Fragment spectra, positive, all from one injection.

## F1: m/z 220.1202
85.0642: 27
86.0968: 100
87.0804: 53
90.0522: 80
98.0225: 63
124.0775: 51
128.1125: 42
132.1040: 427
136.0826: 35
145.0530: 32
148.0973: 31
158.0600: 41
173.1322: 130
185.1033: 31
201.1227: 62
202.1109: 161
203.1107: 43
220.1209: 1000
Ion formula probably C9H18NO5+. Eluted at 84 s.

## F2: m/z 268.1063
99.0450: 84 C5H7O2+ (loss of C5H7N5O2)
110.0318: 130
111.0844: 103
117.0539: 115
120.0427: 154
120.0814: 161 C8H10N+ (loss of C2H4N4O4)
129.1039: 104
130.0863: 87 C6H12NO2+ (loss of C4H2N4O2)
136.0868: 103 C7H10N3+ (loss of C3H4N2O4)
151.0622: 97 C6H7N4O+ (loss of C4H7NO3)
152.0580: 858 C5H6N5O+ (loss of C5H8O3)
153.0418: 1000 C5H5N4O2+ (loss of C5H9NO2)
154.0269: 109
175.0609: 91
245.8084: 85
250.1398: 101
251.1467: 80
266.1922: 85
Likely formula C10H13N5O4 ([M+H]+, ion C10H14N5O4+). Eluted at 91 s.

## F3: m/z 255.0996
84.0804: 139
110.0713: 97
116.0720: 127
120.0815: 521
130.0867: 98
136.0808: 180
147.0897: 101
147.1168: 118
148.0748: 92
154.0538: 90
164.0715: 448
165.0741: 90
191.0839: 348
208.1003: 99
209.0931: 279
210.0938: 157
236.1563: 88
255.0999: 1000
Ranked ion formulas (unconfirmed): C11H15N2O5+ (score 0.46, explains 62%). Precursor loses CH2O2 to 209.0931, CH2O2 + H2O to 191.0839. Low-mass fragments fit 120.0815 C8H10N+, 116.0720 C5H10NO2+, 84.0804 C5H10N+. Possible markers: 120.0815 (phenylalanine immonium), 84.0804 (lysine or pipecolate immonium). Eluted at 117 s.

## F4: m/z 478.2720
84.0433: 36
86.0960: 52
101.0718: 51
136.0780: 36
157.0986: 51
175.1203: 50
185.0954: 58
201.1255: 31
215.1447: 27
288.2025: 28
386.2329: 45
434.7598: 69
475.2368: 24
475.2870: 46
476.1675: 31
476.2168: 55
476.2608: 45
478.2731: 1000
Low-mass fragments fit 101.0718 C4H9N2O+, 86.0960 C5H12N+. Possible markers: 86.0960 (leucine or isoleucine immonium). Eluted at 135 s.

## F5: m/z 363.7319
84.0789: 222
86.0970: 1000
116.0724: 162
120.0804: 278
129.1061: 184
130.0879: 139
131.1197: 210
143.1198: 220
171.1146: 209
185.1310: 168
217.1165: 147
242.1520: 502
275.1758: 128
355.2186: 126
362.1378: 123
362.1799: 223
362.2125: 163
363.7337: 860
Low-mass fragments fit 143.1198 C7H15N2O+, 131.1197 C6H15N2O+, 130.0879 C6H12NO2+, 116.0724 C5H10NO2+, 86.0970 C5H12N+. Possible markers: 86.0970 (leucine or isoleucine immonium). Eluted at 136 s.

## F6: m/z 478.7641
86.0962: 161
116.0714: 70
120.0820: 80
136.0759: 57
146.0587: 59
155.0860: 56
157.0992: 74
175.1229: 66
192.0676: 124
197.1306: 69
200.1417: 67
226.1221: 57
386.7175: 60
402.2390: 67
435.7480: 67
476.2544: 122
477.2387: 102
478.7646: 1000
Low-mass fragments fit 155.0860 C12H11+, 120.0820 C8H10N+, 116.0714 C5H10NO2+, 86.0962 C5H12N+. Possible markers: 120.0820 (phenylalanine immonium), 86.0962 (leucine or isoleucine immonium). Eluted at 141 s.

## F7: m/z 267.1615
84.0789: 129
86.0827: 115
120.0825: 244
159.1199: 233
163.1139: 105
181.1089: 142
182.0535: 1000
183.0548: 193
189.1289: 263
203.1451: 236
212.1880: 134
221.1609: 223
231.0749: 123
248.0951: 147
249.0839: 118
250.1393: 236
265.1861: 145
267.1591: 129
Precursor loses CH2O2 + H2O to 203.1451. Low-mass fragments fit 163.1139 C11H15O+, 120.0825 C8H10N+. Possible markers: 120.0825 (phenylalanine immonium). Eluted at 174 s.

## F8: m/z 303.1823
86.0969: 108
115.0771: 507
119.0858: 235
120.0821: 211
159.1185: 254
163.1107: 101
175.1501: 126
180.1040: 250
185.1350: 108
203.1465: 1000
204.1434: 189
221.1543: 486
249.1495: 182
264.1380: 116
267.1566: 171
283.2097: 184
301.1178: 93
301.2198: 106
Precursor loses 3 H2O to 249.1495. Low-mass fragments fit 120.0821 C8H10N+, 119.0858 C9H11+, 115.0771 C6H11O2+, 86.0969 C5H12N+. Possible markers: 120.0821 (phenylalanine immonium). Eluted at 178 s.

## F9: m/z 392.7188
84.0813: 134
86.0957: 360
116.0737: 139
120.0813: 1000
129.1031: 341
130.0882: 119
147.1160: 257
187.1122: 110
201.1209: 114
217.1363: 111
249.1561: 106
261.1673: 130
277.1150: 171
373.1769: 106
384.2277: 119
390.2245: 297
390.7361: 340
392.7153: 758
Low-mass fragments fit 130.0882 C6H12NO2+, 120.0813 C8H10N+, 86.0957 C5H12N+, 84.0813 C5H10N+. Possible markers: 120.0813 (phenylalanine immonium), 86.0957 (leucine or isoleucine immonium). Eluted at 183 s.

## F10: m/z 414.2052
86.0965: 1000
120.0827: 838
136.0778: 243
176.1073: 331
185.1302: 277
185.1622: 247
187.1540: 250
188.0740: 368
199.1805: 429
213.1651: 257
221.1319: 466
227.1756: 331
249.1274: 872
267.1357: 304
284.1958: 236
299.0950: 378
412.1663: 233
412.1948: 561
Low-mass fragments fit 120.0827 C8H10N+, 86.0965 C5H12N+. Possible markers: 120.0827 (phenylalanine immonium), 86.0965 (leucine or isoleucine immonium). Eluted at 189 s.

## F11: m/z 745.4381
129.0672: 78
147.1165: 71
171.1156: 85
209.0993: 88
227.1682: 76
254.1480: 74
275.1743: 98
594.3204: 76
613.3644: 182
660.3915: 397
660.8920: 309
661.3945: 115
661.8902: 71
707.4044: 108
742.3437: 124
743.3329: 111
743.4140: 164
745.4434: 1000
Not annotated. Eluted at 189 s.

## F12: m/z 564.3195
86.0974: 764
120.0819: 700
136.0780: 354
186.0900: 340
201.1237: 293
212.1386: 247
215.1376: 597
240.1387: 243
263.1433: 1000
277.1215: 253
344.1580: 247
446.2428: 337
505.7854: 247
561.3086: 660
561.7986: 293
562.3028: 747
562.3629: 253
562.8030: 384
Low-mass fragments fit 120.0819 C8H10N+, 86.0974 C5H12N+. Possible markers: 120.0819 (phenylalanine immonium), 86.0974 (leucine or isoleucine immonium). Eluted at 195 s.

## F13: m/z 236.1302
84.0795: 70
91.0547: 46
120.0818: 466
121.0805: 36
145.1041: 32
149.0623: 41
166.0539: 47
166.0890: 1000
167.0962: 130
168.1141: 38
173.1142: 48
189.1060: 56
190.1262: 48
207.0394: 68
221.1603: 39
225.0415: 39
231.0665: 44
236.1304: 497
Ion formula probably C13H18NO3+. Eluted at 223 s.

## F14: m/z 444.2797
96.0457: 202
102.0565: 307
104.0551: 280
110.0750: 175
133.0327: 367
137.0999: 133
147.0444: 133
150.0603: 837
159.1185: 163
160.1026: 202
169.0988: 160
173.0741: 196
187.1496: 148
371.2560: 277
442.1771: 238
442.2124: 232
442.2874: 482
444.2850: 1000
Low-mass fragments fit 159.1185 C12H15+, 102.0565 C4H8NO2+, 96.0457 C5H6NO+. Eluted at 246 s.

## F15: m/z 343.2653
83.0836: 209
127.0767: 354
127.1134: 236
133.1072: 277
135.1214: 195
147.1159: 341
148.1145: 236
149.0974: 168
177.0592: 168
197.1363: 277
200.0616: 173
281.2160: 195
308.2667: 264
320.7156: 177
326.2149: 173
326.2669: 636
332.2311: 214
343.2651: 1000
Low-mass fragments fit 127.1134 C8H15O+, 127.0767 C7H11O2+. Eluted at 258 s.

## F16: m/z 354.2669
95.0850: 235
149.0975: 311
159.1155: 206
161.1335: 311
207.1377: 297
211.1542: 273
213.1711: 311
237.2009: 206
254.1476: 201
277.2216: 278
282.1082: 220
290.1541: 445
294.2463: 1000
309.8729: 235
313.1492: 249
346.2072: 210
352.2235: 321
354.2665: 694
Ion formula probably C20H36NO4+. Eluted at 282 s.

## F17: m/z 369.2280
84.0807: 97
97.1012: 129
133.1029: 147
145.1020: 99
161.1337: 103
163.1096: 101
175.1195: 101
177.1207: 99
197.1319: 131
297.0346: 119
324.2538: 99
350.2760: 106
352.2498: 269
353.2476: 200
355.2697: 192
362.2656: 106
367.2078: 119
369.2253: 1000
Low-mass fragments fit 161.1337 C12H17+, 145.1020 C11H13+, 133.1029 C10H13+, 97.1012 C7H13+, 84.0807 C5H10N+. Possible markers: 84.0807 (lysine or pipecolate immonium). Eluted at 287 s.

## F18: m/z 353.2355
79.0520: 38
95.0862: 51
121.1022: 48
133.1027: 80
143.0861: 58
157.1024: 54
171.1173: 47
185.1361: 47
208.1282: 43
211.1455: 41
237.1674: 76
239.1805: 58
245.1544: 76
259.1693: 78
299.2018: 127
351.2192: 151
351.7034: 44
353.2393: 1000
Ranked ion formulas (unconfirmed): C21H29N4O+ (score 0.15, explains 65%). Low-mass fragments fit 143.0861 C11H11+, 133.1027 C10H13+, 121.1022 C9H13+, 95.0862 C7H11+. Eluted at 293 s.

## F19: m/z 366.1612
121.1010: 37
144.0226: 39
182.0517: 1000
194.0528: 146
202.1069: 65
241.1232: 48
250.1136: 640 C11H16N5S+ (loss of C5H8O3)
251.1183: 97
264.1371: 39
305.1385: 77
316.0822: 36
346.2117: 52
347.7058: 61
351.2397: 46
357.2191: 76
364.2065: 50
364.2805: 66
366.1606: 887 C16H24N5O3S+ (precursor)
Ion formula probably C16H24N5O3S+. Eluted at 294 s.
Candidates for C16H23N5O3S [M+H]+, with the chance of each: CSc1nc(NCC=C(C)C)c2ncn(C3OC(CO)CC3O)c2n1 (in silico) (0.11) | CSc1nc(NCC=C(C)C)c2ncn(C3OC(C)C(O)C3O)c2n1 (in silico) (0.03) | not listed (0.86)

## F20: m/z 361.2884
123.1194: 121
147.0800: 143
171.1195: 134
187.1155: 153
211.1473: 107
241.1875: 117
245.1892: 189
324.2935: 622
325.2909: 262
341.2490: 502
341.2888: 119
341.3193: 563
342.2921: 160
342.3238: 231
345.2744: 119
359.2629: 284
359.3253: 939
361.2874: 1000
Ion formula probably C22H37N2O2+. A better scan would help confirm this. Some main peaks are unassigned, so the spectrum may be mixed. Eluted at 313 s.

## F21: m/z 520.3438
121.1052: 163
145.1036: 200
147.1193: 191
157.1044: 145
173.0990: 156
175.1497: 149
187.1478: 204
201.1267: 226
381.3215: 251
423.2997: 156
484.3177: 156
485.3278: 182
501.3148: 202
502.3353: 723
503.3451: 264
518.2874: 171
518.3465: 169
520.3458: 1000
Precursor loses H2O to 502.3353. Eluted at 315 s.

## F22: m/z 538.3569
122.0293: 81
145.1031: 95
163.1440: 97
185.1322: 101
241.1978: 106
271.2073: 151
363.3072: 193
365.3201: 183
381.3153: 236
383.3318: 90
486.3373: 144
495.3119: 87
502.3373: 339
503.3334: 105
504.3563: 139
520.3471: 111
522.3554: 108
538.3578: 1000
Precursor loses H2O to 520.3471, 2 H2O to 502.3373. Low-mass fragments fit 163.1440 C7H19N2O2+, 145.1031 C11H13+. Eluted at 360 s.

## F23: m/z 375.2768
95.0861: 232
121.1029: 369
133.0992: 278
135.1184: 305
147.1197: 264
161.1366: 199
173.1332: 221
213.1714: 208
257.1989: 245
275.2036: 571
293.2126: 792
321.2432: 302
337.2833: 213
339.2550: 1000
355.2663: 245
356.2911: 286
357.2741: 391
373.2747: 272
Ranked ion formulas (unconfirmed): C20H39O6+ (score 0.30, explains 47%); C21H35N4O2+ (score 0.09, explains 68%). Precursor loses 2 H2O to 339.2550. Low-mass fragments fit 173.1332 C13H17+, 135.1184 C10H15+, 121.1029 C9H13+, 95.0861 C7H11+. Eluted at 365 s.

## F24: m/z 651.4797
87.0510: 20
279.2374: 23
334.2213: 21
335.2204: 157 C18H32NaO4+
336.2249: 23
337.2371: 1000
338.2394: 196
339.2495: 91
455.3199: 22
613.3114: 23
648.4003: 22
649.3578: 24
649.3959: 20
Ion formula probably C36H68NaO8+. This ion alone may not settle the call. Eluted at 374 s.

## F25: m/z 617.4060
135.1159: 140
159.0291: 140 C6H7O5+
162.1090: 137
175.1498: 137 C13H19+
191.1822: 158
201.1709: 222
203.1829: 368
215.1809: 144 C16H23+
217.1991: 135
247.2132: 174
423.3643: 556 C30H47O+ (loss of C6H10O7)
441.3743: 689 C30H49O2+ (loss of C6H8O6)
442.3803: 249
446.2303: 137
582.3724: 142
599.3953: 1000 C36H55O7+ (loss of H2O)
600.4042: 236
615.3709: 140
Ion formula probably C36H57O8+. Eluted at 387 s.

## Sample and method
Source: Mus musculus
Acquired on: maXis
Health: NASH, adenomas, CD8KO
Genotype: Cd8a knockout
Antibiotics: none
Material: feces
Time: 11 months
Extract: ethanol-water (9:1)
Strain: C57Bl/6
Treatment: normal chow diet
Method: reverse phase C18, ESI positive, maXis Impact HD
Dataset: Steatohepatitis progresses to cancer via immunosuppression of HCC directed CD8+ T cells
